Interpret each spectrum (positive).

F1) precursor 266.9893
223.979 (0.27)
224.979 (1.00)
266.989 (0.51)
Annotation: Likely inorganic or metal-containing ion. Retention 69.4 min.

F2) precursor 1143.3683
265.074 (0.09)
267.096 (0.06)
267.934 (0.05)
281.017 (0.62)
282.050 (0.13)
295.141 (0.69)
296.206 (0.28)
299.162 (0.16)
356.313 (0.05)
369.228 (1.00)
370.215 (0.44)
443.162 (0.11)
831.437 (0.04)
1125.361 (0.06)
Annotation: Likely siloxane background ion. This scan alone may not settle the call. Retention 69.5 min.

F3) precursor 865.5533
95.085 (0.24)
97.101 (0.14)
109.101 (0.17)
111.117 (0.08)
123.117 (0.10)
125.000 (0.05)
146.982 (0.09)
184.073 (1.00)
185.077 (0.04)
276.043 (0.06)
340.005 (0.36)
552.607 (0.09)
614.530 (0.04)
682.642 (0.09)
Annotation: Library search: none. No confident formula. Fragments with one fitting formula: 123.117 C9H15+, 111.117 C8H15+, 109.101 C8H13+, 97.101 C7H13+, 95.085 C7H11+. Retention 69.7 min.

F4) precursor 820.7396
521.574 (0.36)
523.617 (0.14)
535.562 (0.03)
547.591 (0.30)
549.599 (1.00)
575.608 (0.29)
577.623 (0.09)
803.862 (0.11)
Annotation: Composition C51H98NO6+; not identified further. This scan alone may not settle the call. Retention 69.8 min.

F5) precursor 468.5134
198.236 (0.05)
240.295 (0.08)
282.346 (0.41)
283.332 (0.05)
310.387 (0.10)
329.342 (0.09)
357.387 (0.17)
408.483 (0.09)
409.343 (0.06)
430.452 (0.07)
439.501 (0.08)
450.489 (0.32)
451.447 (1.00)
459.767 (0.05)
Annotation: Composition C31H66NO+; not identified further. This scan alone may not settle the call. Some main peaks are unassigned, so the spectrum may be mixed. Retention 70.2 min.

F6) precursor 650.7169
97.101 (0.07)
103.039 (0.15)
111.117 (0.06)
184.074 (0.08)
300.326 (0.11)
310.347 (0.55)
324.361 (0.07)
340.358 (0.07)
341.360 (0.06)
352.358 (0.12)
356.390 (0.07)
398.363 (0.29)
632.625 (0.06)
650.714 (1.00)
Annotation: Likely inorganic or metal-containing ion. This scan alone may not settle the call. Retention 70.2 min.

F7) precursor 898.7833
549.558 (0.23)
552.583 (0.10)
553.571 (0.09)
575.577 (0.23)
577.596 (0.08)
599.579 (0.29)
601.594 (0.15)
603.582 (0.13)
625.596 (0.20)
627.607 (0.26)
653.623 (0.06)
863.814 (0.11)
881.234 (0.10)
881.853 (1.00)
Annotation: Best ion formula, uncertain: C57H104NO6+. Retention 70.3 min.

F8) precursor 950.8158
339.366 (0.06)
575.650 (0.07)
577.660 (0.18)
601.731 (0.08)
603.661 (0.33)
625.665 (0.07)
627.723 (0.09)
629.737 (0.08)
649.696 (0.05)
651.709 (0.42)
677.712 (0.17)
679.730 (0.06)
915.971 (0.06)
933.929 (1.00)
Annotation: Best ion formula, uncertain: C61H108NO6+. Retention 70.7 min.

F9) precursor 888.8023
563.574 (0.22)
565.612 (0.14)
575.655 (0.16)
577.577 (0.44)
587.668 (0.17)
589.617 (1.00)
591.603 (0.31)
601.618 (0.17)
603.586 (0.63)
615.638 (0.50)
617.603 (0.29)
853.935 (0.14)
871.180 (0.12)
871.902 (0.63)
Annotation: Composition C56H106NO6+; not identified further. Retention 71.2 min.

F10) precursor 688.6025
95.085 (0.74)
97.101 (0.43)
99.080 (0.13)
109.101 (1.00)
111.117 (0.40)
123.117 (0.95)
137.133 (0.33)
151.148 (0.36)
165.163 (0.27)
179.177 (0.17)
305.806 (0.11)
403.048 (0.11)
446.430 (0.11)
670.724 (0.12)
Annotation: Best ion formula, uncertain: C47H78NO2+. Retention 71.5 min.
Peaks:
  165.163 C12H21+
  151.148 C11H19+
  137.133 C10H17+
  123.117 C9H15+
  111.117 C8H15+
  109.101 C8H13+
  99.080 C6H11O+
  97.101 C7H13+
  95.085 C7H11+

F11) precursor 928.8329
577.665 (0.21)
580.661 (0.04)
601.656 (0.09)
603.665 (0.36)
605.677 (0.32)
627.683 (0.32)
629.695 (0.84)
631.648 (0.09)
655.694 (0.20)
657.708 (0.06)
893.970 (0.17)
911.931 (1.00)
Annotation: Best ion formula, uncertain: C59H110NO6+. Retention 71.6 min.
Peaks:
  629.695 C45H89+
  627.683 C45H87+
  577.665 C41H85+

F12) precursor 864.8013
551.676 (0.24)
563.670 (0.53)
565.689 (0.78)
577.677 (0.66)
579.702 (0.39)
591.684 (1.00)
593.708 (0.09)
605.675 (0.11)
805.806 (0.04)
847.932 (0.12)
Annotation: Best ion formula, uncertain: C54H106NO6+. This scan alone may not settle the call. Retention 71.7 min.

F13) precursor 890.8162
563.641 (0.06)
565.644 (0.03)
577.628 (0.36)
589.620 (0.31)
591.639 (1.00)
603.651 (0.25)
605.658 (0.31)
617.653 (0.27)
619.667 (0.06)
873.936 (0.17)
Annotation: Best ion formula, uncertain: C56H108NO6+. This scan alone may not settle the call. Retention 71.7 min.

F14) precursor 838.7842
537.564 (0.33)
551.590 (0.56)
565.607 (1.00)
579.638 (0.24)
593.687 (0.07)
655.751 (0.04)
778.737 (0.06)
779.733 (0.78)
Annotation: Best ion formula, uncertain: C52H104NO6+. Some main peaks are unassigned, so the spectrum may be mixed. Retention 71.8 min.

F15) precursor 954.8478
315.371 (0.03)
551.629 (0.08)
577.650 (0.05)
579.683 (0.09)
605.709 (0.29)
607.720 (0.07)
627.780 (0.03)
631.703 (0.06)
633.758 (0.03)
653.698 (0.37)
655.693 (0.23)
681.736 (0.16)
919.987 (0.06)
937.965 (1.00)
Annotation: Best ion formula, uncertain: C61H112NO6+. Retention 71.9 min.

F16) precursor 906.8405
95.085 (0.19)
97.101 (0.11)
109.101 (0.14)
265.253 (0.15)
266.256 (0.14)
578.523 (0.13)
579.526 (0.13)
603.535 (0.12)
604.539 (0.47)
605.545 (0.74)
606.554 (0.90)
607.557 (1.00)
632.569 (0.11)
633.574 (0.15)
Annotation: Composition C57H110NO6+; not identified further. What was isolated is the M+2 isotope of that ion. Retention 72.1 min.

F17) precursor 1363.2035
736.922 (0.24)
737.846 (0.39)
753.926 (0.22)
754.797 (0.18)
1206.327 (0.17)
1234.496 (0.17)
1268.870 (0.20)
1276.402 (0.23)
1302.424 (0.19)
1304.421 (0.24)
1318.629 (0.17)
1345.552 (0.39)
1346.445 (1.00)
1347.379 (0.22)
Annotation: Best ion formula, uncertain: C94H156NO4+. This ion alone may not settle the call. Some main peaks are unassigned, so the spectrum may be mixed. Retention 72.2 min.

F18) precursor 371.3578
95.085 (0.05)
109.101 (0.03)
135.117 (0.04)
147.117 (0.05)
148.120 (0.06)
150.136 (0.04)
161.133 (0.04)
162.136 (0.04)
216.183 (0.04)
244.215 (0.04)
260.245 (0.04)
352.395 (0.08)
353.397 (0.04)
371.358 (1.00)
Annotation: Best ion formula, uncertain: C27H45+. What was isolated is the M+2 isotope of that ion. Retention 72.3 min.

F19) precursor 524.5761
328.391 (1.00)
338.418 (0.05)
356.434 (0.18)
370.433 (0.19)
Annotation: Composition C35H74NO+; not identified further. This scan alone may not settle the call. Retention 72.5 min.

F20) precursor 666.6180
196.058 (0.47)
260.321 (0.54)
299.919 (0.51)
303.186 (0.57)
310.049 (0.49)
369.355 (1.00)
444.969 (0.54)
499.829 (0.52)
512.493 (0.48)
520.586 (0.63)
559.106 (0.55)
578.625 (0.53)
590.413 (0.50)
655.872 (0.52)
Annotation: Best ion formula, uncertain: C45H80NO2+. Retention 72.6 min.

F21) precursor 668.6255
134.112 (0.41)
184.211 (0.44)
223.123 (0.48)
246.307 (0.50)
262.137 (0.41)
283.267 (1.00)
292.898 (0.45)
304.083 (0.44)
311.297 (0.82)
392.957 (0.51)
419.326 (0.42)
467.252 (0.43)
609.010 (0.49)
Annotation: Best ion formula, uncertain: C45H80NO2+. What was isolated is the M+2 isotope of that ion. Retention 72.7 min.

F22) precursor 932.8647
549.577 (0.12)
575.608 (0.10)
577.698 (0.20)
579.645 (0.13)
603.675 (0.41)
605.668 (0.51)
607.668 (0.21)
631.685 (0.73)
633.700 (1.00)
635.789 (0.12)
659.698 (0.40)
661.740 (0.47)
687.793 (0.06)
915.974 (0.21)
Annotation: Best ion formula, uncertain: C59H114NO6+. Retention 72.8 min.

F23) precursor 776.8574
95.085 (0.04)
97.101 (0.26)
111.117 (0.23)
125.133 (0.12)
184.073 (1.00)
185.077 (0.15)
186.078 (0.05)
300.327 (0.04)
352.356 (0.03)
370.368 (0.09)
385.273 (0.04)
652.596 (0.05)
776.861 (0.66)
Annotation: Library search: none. No confident formula. Fragments with one fitting formula: 125.133 C9H17+, 111.117 C8H15+, 97.101 C7H13+. Retention 72.9 min.

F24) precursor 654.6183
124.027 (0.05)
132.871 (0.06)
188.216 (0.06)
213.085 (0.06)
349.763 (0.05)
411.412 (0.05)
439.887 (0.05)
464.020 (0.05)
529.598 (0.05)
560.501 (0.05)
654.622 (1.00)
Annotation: Best ion formula, uncertain: C44H80NO2+. This scan alone may not settle the call. Retention 73.0 min.

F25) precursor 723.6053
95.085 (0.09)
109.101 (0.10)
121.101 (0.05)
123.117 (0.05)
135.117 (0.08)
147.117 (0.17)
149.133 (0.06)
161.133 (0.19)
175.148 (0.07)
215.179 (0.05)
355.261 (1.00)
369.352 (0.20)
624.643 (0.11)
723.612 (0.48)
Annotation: Tentatively the lipid CE 22:4 (C49H80O2, [M+Na]+). Retention 73.0 min.
Peaks:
  723.612 C49H80NaO2+ (precursor)
  369.352 C27H45+
  355.261 C22H36NaO2+
  215.179 C16H23+
  175.148 C13H19+
  161.133 C12H17+
  149.133 C11H17+
  147.117 C11H15+
  135.117 C10H15+
  123.117 C9H15+
  121.101 C9H13+
  109.101 C8H13+
  95.085 C7H11+

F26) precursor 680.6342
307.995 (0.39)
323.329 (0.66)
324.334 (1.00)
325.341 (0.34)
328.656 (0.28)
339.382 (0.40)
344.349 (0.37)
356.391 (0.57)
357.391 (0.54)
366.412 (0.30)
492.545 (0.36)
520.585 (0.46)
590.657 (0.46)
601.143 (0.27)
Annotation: Best ion formula, uncertain: C46H82NO2+. This scan alone may not settle the call. Retention 73.2 min.

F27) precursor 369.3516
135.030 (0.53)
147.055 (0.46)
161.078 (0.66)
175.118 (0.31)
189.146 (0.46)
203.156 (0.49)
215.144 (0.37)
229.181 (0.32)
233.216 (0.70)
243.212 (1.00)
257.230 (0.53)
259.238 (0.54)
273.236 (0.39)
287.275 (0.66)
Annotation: Best ion formula, uncertain: C27H45+. Some main peaks are unassigned, so the spectrum may be mixed. Retention 73.4 min.

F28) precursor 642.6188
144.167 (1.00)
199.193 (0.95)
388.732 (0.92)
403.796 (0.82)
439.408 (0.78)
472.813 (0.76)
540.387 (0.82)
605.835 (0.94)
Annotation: Best ion formula, uncertain: C43H80NO2+. Retention 73.4 min.

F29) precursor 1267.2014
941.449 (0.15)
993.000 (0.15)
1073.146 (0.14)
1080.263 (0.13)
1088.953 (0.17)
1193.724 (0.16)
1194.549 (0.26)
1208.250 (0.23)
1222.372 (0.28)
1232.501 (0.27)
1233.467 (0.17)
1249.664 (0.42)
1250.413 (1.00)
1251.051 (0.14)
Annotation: Best ion formula, uncertain: C86H156NO4+. This ion alone may not settle the call. Some main peaks are unassigned, so the spectrum may be mixed. Retention 73.5 min.

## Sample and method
Species: Homo sapiens
Mass spectrometer: LTQ Orbitrap Velos
Preparation in this study: MPLEx chloroform/methanol extraction of cells; lipid (organic) phase dried and analysed by LC-MS/MS on an LTQ Orbitrap Velos, HSS T3 column, positive mode.
Treatment: icMERS-CoV infection
Material: primary lung fibroblasts
Method: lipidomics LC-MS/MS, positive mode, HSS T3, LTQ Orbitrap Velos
Time: 24 h
Dataset: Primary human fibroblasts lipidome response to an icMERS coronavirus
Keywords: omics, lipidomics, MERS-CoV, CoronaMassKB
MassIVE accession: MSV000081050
